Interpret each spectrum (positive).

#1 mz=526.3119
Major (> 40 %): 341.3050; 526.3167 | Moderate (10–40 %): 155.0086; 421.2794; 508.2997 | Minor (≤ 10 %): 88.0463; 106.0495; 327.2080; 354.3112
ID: Composition C24H49NO9P+; not identified further. It comes off at 2.0 min.

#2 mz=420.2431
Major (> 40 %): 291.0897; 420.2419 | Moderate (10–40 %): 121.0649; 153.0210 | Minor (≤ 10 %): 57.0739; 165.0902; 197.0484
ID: Likely entsufon, CC(C)(C)CC(C)(C)c1ccc(OCCOCCOCCS(=O)(=O)O)cc1 (C20H34O6S, [M+NH4]+). Likely class: Benzene and substituted derivatives. It comes off at 0.6 min.
Peaks: 121.0649 C8H9O+; 197.0484 C6H13O5S+; 291.0897 C12H19O6S+ (C8H19N lost); 420.2419 precursor
Chance of each structure for C20H34O6S [M+NH4]+: entsufon, CC(C)(C)CC(C)(C)c1ccc(OCCOCCOCCS(=O)(=O)O)cc1: 0.80; none of these: 0.20

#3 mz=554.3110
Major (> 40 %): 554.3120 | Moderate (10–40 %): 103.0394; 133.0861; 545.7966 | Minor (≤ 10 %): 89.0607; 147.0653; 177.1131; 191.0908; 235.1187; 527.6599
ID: Fragments with one fitting formula: 103.0394 C4H7O3+, 89.0607 C4H9O2+. Possible markers: 89.0607 (polyethylene glycol unit). It comes off at 0.3 min.

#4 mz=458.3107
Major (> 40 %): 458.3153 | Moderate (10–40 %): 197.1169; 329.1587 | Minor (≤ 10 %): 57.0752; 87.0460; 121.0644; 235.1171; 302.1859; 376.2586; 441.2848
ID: Precursor loses NH3 to 441.2848. It comes off at 0.6 min.

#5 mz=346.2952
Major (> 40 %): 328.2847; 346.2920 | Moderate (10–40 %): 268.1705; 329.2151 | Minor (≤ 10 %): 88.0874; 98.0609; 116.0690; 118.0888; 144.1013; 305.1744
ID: Precursor loses H2O to 328.2847. Fragments with one fitting formula: 88.0874 C3H10N3+. It comes off at 1.5 min.

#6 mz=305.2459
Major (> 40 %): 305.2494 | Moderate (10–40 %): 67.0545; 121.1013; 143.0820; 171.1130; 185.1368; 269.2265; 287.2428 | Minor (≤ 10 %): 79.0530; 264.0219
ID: Fragments with one fitting formula: 121.1013 C9H13+, 67.0545 C5H7+. It comes off at 2.2 min.

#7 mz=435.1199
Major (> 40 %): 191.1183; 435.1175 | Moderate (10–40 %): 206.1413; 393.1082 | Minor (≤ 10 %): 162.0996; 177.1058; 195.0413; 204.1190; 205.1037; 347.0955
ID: Likely CCN(CC)c1ccc(N=Nc2c(Cl)cc([N+](=O)[O-])cc2[N+](=O)[O-])c(NC(C)=O)c1 (C18H19ClN6O5, [M+H]+). Likely class: Benzene and substituted derivatives. It comes off at 1.3 min.
Peaks: 191.1183 C11H15N2O+; 206.1413 C10H16N5+; 393.1082 C16H18ClN6O4+ (C2H2O lost); 435.1175 precursor
Chance of each structure for C18H19ClN6O5 [M+H]+: CCN(CC)c1ccc(N=Nc2c(Cl)cc([N+](=O)[O-])cc2[N+](=O)[O-])c(NC(C)=O)c1: 0.75; none of these: 0.25

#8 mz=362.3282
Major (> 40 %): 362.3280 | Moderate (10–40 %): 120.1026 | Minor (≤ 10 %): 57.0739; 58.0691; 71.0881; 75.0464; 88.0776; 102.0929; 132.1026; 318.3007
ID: Best ion formula, uncertain: C20H44NO4+. This spectrum alone may not be enough to confirm it. It comes off at 0.9 min.
Peaks: 120.1026 C5H14NO2+; 132.1026 C6H14NO2+; 318.3007 C18H40NO3+ (C2H4O lost); 362.3280 precursor
Chance of each structure for C20H44NO4 [M]+: CCCCCCCCCCCCOCC(O)C[N+](C)(CCO)CCO: 0.14; none of these: 0.86

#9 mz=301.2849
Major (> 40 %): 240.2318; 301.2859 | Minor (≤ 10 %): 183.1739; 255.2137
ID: Candidate ion formulas, none certain: C17H37N2O2+ (score 0.29, explains 44%). It comes off at 0.8 min.

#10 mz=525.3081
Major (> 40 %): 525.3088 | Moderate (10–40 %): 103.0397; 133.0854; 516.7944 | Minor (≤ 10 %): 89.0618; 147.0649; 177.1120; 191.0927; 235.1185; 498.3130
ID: Fragments with one fitting formula: 103.0397 C4H7O3+. It comes off at 0.3 min.

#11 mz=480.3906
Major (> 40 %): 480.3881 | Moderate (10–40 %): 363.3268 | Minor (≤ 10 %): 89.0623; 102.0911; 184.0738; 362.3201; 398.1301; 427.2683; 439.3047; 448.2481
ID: Candidate ion formulas, none certain: C25H54NO7+ (score 0.68, explains 51%). It comes off at 1.0 min.

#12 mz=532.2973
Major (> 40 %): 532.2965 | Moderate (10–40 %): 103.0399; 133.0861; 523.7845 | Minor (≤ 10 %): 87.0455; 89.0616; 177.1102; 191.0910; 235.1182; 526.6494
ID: Fragments with one fitting formula: 103.0399 C4H7O3+. It comes off at 0.3 min.

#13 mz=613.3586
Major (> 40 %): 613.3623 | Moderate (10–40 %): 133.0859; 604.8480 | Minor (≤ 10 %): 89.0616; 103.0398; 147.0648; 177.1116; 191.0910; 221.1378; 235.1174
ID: Fragments with one fitting formula: 103.0398 C4H7O3+. It comes off at 0.3 min.

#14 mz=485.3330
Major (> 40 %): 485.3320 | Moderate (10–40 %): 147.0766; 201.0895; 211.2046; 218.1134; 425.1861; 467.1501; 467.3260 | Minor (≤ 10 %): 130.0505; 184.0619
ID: Fragments with one fitting formula: 147.0766 C5H11N2O3+, 130.0505 C5H8NO3+. It comes off at 0.7 min.

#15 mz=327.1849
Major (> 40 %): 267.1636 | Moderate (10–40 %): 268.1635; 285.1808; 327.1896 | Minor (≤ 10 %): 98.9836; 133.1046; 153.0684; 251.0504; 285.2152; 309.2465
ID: Likely metal adduct ion. It comes off at 1.5 min.

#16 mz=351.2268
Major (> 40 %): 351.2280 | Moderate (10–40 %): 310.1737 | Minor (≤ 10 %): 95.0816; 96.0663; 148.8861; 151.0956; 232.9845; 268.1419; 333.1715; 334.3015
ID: Not annotated. It comes off at 2.2 min.

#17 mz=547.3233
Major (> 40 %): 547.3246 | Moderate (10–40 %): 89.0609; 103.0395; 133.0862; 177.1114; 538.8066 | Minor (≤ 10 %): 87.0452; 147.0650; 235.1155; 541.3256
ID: Fragments with one fitting formula: 133.0862 C6H13O3+, 103.0395 C4H7O3+. Possible markers: 133.0862 (polyethylene glycol unit). It comes off at 0.3 min.

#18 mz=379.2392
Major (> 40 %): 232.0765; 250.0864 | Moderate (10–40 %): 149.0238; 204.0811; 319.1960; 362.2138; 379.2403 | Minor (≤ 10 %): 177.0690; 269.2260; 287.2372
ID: Composition C24H31N2O2+; not identified further. This scan alone may not settle the call. It comes off at 2.1 min.

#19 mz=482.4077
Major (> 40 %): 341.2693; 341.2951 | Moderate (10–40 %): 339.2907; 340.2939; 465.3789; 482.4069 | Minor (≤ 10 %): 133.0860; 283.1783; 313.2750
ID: Unassigned. It comes off at 1.7 min.

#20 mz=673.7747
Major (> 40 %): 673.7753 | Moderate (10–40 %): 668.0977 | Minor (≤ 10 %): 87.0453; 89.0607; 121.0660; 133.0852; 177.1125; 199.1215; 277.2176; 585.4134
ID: Fragments with one fitting formula: 89.0607 C4H9O2+. Possible markers: 89.0607 (polyethylene glycol unit). It comes off at 0.8 min.

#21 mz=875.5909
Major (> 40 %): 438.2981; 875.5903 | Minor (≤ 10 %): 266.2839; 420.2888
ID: Probably LPE O-16:1, C21H44NO6P, as [2M+H]+. Another ion of the same compound would help confirm this. It comes off at 2.0 min.
Peaks: 266.2839 C18H36N+; 438.2981 C21H45NO6P+; 875.5903 precursor

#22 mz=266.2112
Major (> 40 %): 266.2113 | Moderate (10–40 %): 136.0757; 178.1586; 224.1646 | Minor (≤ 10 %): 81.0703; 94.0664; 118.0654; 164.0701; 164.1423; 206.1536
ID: Best ion formula, uncertain: C14H29NNaO2+. Another ion of the same compound would help confirm this. It comes off at 0.9 min.

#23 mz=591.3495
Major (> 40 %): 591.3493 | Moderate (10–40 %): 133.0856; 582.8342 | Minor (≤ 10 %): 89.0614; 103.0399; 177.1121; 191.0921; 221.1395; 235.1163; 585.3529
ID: Fragments with one fitting formula: 103.0399 C4H7O3+. It comes off at 0.3 min.

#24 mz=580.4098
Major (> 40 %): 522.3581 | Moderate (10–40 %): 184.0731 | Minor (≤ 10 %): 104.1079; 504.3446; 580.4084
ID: Candidate ion formulas, none certain: C33H55N3NaO4+ (score 0.11, explains 84%). It comes off at 1.9 min.

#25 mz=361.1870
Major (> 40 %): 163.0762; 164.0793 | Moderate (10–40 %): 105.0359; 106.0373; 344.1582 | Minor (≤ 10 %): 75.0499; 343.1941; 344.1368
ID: Best ion formula, uncertain: C20H26NO5+. The selected precursor is its M+1 isotope peak. It comes off at 1.0 min.

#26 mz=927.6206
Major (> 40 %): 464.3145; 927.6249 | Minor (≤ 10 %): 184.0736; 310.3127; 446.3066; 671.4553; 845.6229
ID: Tentatively the lipid LPE O-18:2 (C23H46NO6P, [2M+H]+). Another ion of the same compound would help confirm this. It comes off at 2.2 min.
Peaks: 184.0736 C5H15NO4P+; 446.3066 C30H40NO2+; 464.3145 C23H47NO6P+; 671.4553 C32H69N2O8P2+; 927.6249 precursor

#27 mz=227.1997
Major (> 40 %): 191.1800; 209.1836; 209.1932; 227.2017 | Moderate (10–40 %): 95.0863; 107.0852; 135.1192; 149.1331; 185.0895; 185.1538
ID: Precursor loses C3H6 to 185.1538. Fragments with one fitting formula: 95.0863 C7H11+. It comes off at 1.4 min.

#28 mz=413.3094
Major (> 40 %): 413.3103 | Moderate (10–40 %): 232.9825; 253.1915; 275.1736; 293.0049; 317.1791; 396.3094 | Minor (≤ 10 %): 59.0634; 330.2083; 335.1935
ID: No annotation. It comes off at 0.7 min.

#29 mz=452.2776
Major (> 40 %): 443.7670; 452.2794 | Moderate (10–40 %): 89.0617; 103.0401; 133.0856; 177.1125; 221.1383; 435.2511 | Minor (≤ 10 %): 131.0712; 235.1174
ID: Precursor loses NH3 to 435.2511. Fragments with one fitting formula: 131.0712 C6H11O3+. It comes off at 0.3 min.

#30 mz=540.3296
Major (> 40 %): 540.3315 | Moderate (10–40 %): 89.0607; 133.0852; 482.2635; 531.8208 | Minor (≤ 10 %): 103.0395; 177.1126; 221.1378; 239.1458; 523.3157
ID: Fragments with one fitting formula: 103.0395 C4H7O3+, 89.0607 C4H9O2+. Possible markers: 89.0607 (polyethylene glycol unit). It comes off at 0.4 min.

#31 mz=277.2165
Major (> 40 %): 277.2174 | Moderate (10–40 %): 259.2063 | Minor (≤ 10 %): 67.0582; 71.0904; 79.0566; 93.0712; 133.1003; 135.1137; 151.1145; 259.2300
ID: Composition C18H29O2+; not identified further. It comes off at 0.8 min.

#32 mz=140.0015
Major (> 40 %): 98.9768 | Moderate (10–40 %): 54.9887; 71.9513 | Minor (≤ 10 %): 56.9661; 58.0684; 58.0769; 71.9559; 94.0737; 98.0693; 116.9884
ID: Likely inorganic or metal-containing ion. It comes off at 2.1 min.

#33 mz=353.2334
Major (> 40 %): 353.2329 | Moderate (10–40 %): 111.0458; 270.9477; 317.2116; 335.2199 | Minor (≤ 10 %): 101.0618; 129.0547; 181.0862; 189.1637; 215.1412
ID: Likely formula C20H32O5 ([M+H]+, ion C20H33O5+). It comes off at 0.4 min.

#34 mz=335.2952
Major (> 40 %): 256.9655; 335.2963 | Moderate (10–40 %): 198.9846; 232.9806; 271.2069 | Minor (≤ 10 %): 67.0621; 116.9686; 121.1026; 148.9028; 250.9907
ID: Best ion formula, uncertain: C22H39O2+. This scan alone may not settle the call. It comes off at 2.1 min.

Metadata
Species named by the depositors: Homo sapiens/Rattus norvegicus
Study design: Plasma from obese breast cancer survivors in a clinical weight loss study (low carbohydrate or low fat diet) was profiled by LC-MS, alongside rat plasma and mammary fat pad tissue from a parallel weight loss model.
Method: QTOF positive mode
Data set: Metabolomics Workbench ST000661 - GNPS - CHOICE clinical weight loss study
